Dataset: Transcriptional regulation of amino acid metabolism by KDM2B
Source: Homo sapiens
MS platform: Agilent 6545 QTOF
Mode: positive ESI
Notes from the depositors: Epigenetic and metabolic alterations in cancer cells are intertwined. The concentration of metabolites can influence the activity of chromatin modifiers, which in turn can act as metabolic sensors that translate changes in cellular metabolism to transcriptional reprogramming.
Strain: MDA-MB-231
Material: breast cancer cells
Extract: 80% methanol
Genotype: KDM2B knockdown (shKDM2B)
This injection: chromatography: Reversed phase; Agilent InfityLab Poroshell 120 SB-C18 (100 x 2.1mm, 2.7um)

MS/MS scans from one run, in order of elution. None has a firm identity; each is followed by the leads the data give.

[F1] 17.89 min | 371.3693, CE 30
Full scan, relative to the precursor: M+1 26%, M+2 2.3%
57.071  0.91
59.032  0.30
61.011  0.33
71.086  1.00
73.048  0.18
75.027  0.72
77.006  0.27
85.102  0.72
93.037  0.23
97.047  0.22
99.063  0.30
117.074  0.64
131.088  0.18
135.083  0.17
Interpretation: Fragments with one fitting formula: 85.102 C6H13+, 71.086 C5H11+. No confident formula. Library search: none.

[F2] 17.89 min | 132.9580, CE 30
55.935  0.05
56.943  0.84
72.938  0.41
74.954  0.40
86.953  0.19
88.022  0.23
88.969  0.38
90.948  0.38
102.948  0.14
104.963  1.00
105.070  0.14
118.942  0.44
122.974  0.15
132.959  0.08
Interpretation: Reads as inorganic or metal-containing ion.

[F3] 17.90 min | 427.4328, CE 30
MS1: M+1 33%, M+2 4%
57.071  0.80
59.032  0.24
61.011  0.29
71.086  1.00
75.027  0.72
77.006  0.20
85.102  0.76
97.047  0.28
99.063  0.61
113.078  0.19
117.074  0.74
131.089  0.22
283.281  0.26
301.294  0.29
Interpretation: Fragments with one fitting formula: 85.102 C6H13+, 71.086 C5H11+. No confident formula. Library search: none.

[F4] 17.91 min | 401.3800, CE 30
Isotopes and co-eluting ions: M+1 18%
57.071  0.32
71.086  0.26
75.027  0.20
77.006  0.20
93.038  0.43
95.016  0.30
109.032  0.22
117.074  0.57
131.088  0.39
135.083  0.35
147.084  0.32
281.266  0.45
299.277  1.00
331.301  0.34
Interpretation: No confident formula. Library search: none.

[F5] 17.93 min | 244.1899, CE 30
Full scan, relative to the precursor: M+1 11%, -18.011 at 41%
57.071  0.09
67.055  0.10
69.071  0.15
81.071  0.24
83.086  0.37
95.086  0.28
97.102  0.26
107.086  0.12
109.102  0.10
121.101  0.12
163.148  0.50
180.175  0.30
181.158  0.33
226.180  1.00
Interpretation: Likely formula C13H25NO3 ([M+H]+, ion C13H26NO3+). Class: Fatty Acyls.
Peak formulas, by exact mass: 57.071 = C4H9+ loss of C9H17NO3 | 67.055 = C5H7+ loss of C8H19NO3 | 69.071 = C5H9+ loss of C8H17NO3 | 81.071 = C6H9+ loss of C7H17NO3 | 83.086 = C6H11+ loss of C7H15NO3 | 95.086 = C7H11+ loss of C6H15NO3 | 97.102 = C7H13+ loss of C6H13NO3 | 107.086 = C8H11+ loss of C5H15NO3 | 109.102 = C8H13+ loss of C5H13NO3 | 121.101 = C9H13+ loss of C4H13NO3 | 163.148 = C12H19+ loss of CH7NO3 | 180.175 = C12H22N+ loss of CH2O2 + H2O | 181.158 = C12H21O+ loss of CH5NO2
Candidates for C13H25NO3 [M+H]+, with the chance of each: 13-amino-13-oxotridecanoic acid, NC(=O)CCCCCCCCCCCC(=O)O (in silico), p=21% | none of these, p=79%

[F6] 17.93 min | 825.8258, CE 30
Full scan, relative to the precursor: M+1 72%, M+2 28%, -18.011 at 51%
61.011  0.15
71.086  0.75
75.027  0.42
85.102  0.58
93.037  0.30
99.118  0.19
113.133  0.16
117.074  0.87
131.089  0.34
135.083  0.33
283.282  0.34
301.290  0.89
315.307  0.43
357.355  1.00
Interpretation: Fragments with one fitting formula: 113.133 C8H17+, 99.118 C7H15+, 85.102 C6H13+. No confident formula. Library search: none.

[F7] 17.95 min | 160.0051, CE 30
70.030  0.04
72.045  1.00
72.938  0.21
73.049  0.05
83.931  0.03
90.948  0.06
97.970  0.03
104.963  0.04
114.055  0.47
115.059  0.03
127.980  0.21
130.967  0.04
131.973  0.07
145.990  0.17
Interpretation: Reads as inorganic or metal-containing ion.

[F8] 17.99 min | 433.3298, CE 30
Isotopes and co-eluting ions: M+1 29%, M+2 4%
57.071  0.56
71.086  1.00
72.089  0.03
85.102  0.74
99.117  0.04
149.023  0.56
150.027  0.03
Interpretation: Likely formula C27H44O4 ([M+H]+, ion C27H45O4+). Class: Benzene and substituted derivatives.
Peak formulas, by exact mass: 57.071 = C4H9+ | 71.086 = C5H11+ | 85.102 = C6H13+ | 99.117 = C7H15+ | 149.023 = C8H5O3+
Candidates for C27H44O4 [M+H]+, with the chance of each: CC(C)CCCCCCCOC(=O)c1ccccc1C(=O)OCCCCCCC(C)C, p=14% | 2-O-decyl 1-O-nonyl benzene-1,2-dicarboxylate, CCCCCCCCCCOC(=O)c1ccccc1C(=O)OCCCCCCCCC, p=9% | none of these, p=77%

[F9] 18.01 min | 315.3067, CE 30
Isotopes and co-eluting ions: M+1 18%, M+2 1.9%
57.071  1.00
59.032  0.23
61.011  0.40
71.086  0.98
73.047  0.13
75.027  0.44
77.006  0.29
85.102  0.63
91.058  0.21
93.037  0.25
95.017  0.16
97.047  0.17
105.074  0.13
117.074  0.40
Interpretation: Fragments with one fitting formula: 85.102 C6H13+, 71.086 C5H11+. No confident formula. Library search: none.

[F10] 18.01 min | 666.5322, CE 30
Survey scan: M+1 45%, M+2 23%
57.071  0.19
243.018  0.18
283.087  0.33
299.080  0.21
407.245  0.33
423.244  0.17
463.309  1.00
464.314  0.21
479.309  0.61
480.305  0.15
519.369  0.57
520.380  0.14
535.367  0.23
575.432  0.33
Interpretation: No confident formula. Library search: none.

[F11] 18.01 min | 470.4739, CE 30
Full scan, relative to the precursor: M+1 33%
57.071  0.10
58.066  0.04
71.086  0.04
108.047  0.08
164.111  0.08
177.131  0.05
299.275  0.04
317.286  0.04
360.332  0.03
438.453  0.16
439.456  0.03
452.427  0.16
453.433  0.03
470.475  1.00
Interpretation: Fragments with one fitting formula: 71.086 C5H11+. No confident formula. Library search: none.

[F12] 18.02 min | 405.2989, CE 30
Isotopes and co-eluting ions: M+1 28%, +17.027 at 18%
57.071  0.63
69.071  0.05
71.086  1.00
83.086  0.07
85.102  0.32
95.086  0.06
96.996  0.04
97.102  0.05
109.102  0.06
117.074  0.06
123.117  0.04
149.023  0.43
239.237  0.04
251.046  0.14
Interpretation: Tentatively 2-O-(6-methylheptyl) 1-O-nonyl benzene-1,2-dicarboxylate, CCCCCCCCCOC(=O)c1ccccc1C(=O)OCCCCCC(C)C or a related isomer (C25H40O4, [M+H]+). Class: Benzene and substituted derivatives.
Peak formulas, by exact mass: 57.071 = C4H9+ | 69.071 = C5H9+ | 71.086 = C5H11+ | 83.086 = C6H11+ | 85.102 = C6H13+ | 95.086 = C7H11+ | 97.102 = C7H13+ | 109.102 = C8H13+ | 149.023 = C8H5O3+ | 239.237 = C16H31O+ loss of C9H10O3

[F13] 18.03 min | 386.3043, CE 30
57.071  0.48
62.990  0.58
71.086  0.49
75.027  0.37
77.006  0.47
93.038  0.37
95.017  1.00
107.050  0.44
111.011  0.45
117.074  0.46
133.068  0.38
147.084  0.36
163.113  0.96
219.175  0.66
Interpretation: Likely formula C25H36O2 ([M+NH4]+, ion C25H40NO2+). Some main peaks are unassigned, so the spectrum may be mixed.

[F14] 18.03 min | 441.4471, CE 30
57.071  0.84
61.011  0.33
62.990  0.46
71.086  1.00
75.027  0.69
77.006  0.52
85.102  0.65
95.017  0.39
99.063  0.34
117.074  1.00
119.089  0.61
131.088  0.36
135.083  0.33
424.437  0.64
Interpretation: Fragments with one fitting formula: 85.102 C6H13+, 71.086 C5H11+. No confident formula. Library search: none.

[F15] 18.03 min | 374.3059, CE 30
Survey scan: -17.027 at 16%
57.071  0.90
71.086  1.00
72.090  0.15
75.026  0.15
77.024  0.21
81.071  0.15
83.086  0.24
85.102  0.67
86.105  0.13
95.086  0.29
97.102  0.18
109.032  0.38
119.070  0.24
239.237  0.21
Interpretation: Fragments with one fitting formula: 119.070 C5H11O3+, 97.102 C7H13+, 95.086 C7H11+, 85.102 C6H13+, 83.086 C6H11+, 77.024 C2H5O3+. No confident formula. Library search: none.

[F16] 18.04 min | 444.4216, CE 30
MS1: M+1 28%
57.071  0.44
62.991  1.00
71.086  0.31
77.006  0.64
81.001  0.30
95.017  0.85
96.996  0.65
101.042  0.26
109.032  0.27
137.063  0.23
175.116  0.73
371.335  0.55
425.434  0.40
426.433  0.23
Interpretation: Fragments with one fitting formula: 71.086 C5H11+. No confident formula. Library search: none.

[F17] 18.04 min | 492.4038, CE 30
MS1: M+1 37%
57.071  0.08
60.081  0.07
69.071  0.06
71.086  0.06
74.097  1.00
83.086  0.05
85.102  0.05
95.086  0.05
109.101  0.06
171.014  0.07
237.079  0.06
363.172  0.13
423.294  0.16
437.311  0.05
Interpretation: Ion formula probably C30H54NO4+.
Peak formulas, by exact mass: 57.071 = C4H9+ | 69.071 = C5H9+ | 71.086 = C5H11+ | 83.086 = C6H11+ | 85.102 = C6H13+ | 95.086 = C7H11+ | 109.101 = C8H13+

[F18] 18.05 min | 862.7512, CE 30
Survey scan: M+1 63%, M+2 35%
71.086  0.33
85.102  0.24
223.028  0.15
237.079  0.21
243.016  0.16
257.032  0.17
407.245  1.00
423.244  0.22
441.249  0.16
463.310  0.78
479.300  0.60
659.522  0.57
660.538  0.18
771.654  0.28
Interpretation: Fragments with one fitting formula: 85.102 C6H13+, 71.086 C5H11+. No confident formula. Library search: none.

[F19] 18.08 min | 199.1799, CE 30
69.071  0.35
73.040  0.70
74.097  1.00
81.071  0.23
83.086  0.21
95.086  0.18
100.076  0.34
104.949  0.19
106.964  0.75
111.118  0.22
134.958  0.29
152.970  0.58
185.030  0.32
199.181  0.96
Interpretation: Likely formula C11H22N2O ([M+H]+, ion C11H23N2O+).
Peak formulas, by exact mass: 69.071 = C5H9+ loss of C6H14N2O | 73.040 = C2H5N2O+ loss of C9H18 | 74.097 = C4H12N+ loss of C7H11NO | 81.071 = C6H9+ loss of C5H14N2O | 83.086 = C6H11+ loss of C5H12N2O | 95.086 = C7H11+ loss of C4H12N2O | 100.076 = C5H10NO+ loss of C6H13N | 111.118 = C8H15+ loss of C3H8N2O | 199.181 = C11H23N2O+ (precursor)
Candidates for C11H22N2O [M+H]+, with the chance of each: 3-cyclohexyl-1,1-diethylurea, CCN(CC)C(=O)NC1CCCCC1, p=10% | none of these, p=90%

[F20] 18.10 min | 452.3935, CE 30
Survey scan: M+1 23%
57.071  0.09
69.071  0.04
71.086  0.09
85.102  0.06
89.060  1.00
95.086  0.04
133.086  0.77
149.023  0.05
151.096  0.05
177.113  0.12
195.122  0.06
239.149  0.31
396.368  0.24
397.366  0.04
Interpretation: Likely CCCCCCCCCCCCCCOCCOCCOCCOCCOCCO or a close isomer (C24H50O6, [M+NH4]+). Class: Organooxygen compounds.
Peak formulas, by exact mass: 57.071 = C4H9+ | 69.071 = C5H9+ | 71.086 = C5H11+ | 85.102 = C6H13+ | 239.149 = C10H23O6+
Candidates for C24H50O6 [M+NH4]+, with the chance of each: CCCCCCCCCCCCCCOCCOCCOCCOCCOCCO, p=72% | none of these, p=28%

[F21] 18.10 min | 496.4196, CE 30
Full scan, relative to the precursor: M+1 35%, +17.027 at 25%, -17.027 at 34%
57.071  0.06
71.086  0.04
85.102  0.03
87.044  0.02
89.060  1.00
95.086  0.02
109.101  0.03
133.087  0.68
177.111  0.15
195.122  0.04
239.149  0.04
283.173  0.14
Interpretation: Likely formula C26H54O7 ([M+NH4]+, ion C26H58NO7+). Class: Organooxygen compounds.
Peak formulas, by exact mass: 57.071 = C4H9+
Candidates for C26H54O7 [M+NH4]+, with the chance of each: 3,6,9,12,15,18-Hexaoxadotriacontan-1-ol, CCCCCCCCCCCCCCOCCOCCOCCOCCOCCOCCO, p=30% | CCCCCCCCCCCCC(C)OCCOCCOCCOCCOCCOCCO (in silico), p=7% | none of these, p=63%

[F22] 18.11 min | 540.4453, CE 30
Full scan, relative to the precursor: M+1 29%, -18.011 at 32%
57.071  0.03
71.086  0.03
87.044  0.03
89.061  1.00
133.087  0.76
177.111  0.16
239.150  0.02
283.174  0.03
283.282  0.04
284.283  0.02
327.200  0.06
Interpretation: Tentatively CCCCCCCCCCCCCCOCCOCCOCCOCCOCCOCCOCCO or a related isomer (C28H58O8, [M+NH4]+). Class: Organooxygen compounds.
Candidates for C28H58O8 [M+NH4]+, with the chance of each: CCCCCCCCCCCCCCOCCOCCOCCOCCOCCOCCOCCO, p=59% | none of these, p=41%

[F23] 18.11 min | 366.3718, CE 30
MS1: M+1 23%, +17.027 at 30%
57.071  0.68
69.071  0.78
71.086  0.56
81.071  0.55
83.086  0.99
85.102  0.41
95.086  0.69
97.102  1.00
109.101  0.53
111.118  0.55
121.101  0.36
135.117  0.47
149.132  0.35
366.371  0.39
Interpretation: Likely formula C24H47NO ([M+H]+, ion C24H48NO+). Class: Fatty Acyls.
Peak formulas, by exact mass: 57.071 = C4H9+ | 69.071 = C5H9+ | 71.086 = C5H11+ | 81.071 = C6H9+ | 83.086 = C6H11+ | 85.102 = C6H13+ | 95.086 = C7H11+ | 97.102 = C7H13+ | 109.101 = C8H13+ | 111.118 = C8H15+ | 121.101 = C9H13+ | 135.117 = C10H15+ | 366.371 = C24H48NO+ (precursor)

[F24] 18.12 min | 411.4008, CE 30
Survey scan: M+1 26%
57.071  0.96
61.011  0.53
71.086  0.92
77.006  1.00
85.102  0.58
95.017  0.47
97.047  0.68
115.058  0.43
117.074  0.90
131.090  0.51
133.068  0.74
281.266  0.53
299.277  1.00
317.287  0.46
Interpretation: Fragments with one fitting formula: 85.102 C6H13+, 71.086 C5H11+. No confident formula. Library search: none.

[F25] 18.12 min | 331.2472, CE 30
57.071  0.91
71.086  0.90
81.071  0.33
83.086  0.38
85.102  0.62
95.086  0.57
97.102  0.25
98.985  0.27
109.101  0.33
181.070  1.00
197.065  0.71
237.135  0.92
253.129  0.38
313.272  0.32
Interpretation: Ion formula probably C18H35O5+. This spectrum alone may not be enough to confirm it. Some main peaks are unassigned, so the spectrum may be mixed.

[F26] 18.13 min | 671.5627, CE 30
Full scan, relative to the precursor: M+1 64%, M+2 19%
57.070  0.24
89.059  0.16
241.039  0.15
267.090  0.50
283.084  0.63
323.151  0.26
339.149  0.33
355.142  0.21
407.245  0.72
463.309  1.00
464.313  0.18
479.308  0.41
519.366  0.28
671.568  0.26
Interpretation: Ion formula probably C40H79O5S+. This spectrum alone may not be enough to confirm it. Some main peaks are unassigned, so the spectrum may be mixed.

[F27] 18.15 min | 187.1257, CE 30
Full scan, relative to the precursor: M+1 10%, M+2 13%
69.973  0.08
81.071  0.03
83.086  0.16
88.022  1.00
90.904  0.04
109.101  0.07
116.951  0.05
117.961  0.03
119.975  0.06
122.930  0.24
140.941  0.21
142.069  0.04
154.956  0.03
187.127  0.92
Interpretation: Tentatively 3-cyclohexyl-1,1-dimethylthiourea, CN(C)C(=S)NC1CCCCC1 (C9H18N2S, [M+H]+).
Peak formulas, by exact mass: 83.086 = C6H11+ loss of C3H8N2S | 88.022 = C3H6NS+ loss of C6H13N | 109.101 = C8H13+ loss of CH6N2S | 142.069 = C7H12NS+ loss of C2H7N | 187.127 = C9H19N2S+ (precursor)
Candidates for C9H18N2S [M+H]+, with the chance of each: 3-cyclohexyl-1,1-dimethylthiourea, CN(C)C(=S)NC1CCCCC1, p=62% | none of these, p=38%

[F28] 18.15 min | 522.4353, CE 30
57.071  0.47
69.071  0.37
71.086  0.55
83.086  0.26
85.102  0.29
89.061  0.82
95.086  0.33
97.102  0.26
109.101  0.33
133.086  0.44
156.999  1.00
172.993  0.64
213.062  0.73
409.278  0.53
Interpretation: Ion formula probably C28H60NO7+. This ion alone may not settle the call.
Peak formulas, by exact mass: 57.071 = C4H9+ | 69.071 = C5H9+ | 71.086 = C5H11+ | 83.086 = C6H11+ | 85.102 = C6H13+ | 95.086 = C7H11+ | 97.102 = C7H13+ | 109.101 = C8H13+

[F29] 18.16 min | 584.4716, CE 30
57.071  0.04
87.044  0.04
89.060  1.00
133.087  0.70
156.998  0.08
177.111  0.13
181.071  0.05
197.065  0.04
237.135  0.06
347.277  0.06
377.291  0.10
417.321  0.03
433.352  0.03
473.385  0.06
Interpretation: Tentatively CCCCCCCCCCCCCCOCCOCCOCCOCCOCCOCCOCCOCCO or a related isomer (C30H62O9, [M+NH4]+). Class: Organooxygen compounds.
Peak formulas, by exact mass: 89.060 = C4H9O2+ | 133.087 = C6H13O3+ | 156.998 = C2H5O8+ | 181.071 = C6H13O6+ | 237.135 = C10H21O6+ | 473.385 = C27H53O6+ loss of C3H13NO3
Candidates for C30H62O9 [M+NH4]+, with the chance of each: CCCCCCCCCCCCCCOCCOCCOCCOCCOCCOCCOCCOCCO, p=56% | none of these, p=44%
